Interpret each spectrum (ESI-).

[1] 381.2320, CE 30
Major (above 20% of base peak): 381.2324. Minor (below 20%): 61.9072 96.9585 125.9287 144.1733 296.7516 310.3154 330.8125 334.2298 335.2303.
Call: Fragments with one fitting formula: 144.1733 C9H22N-. Tentative formulas, best first: C18H37O6S-, score 0.10. tR 14.0 min.

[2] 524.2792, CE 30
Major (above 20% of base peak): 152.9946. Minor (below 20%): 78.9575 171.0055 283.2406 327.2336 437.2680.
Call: Ion C27H43NO7P-, likely [M-H]- of C27H44NO7P; structure open. The spectrum may be mixed. tR 13.9 min.
Fragment ions: 78.9575: O3P-; 152.9946: C3H6O5P-

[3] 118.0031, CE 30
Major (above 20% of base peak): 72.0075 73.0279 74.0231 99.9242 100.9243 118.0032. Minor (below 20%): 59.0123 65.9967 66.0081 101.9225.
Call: Not annotated. The spectrum may be mixed. tR 13.8 min.

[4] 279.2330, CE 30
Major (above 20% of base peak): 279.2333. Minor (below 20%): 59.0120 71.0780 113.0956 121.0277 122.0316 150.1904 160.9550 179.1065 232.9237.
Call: Tentatively the lipid FA 18:2 (C18H32O2, [M-H]-). A better scan would help confirm this. tR 13.9 min.
Fragment ions: 59.0120: C2H3O2-; 113.0956: C7H13O-; 179.1065: C11H15O2-; 279.2333: C18H31O2- precursor

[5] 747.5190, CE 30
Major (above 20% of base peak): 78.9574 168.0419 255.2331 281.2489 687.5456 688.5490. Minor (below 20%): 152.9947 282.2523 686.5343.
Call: Composition C40H76O10P-; not identified further. The spectrum may be mixed. tR 13.9 min.

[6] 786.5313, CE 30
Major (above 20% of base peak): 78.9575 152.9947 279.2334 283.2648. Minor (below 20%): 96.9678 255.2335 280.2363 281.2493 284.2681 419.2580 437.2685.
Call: Composition C42H77NO10P-; not identified further. tR 13.8 min.
Fragment ions: 78.9575: O3P-; 96.9678: H2O4P-; 152.9947: C3H6O5P-

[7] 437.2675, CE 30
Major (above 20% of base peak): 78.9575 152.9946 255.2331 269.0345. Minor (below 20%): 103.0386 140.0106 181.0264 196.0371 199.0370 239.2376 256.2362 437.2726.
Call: Composition C21H42O7P-; not identified further. May be an in-source fragment. The spectrum may be mixed. tR 13.9 min.

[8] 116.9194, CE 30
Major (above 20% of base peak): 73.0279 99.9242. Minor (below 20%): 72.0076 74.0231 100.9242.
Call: Unassigned. The spectrum may be mixed. tR 13.9 min.

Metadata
Sample origin: Mus musculus
Mass spectrometer: Thermo Q Exactive Orbitrap
Study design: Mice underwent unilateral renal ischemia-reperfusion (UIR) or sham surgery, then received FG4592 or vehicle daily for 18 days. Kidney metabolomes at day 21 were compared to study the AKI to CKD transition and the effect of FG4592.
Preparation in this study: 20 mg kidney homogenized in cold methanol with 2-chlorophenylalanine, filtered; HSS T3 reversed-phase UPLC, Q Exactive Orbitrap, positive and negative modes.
Sample metadata: material: kidney; strain: C57BL/6; method: negative mode; time: day 21 after surgery; treatment: unilateral ischemia-reperfusion (UIR)
Project: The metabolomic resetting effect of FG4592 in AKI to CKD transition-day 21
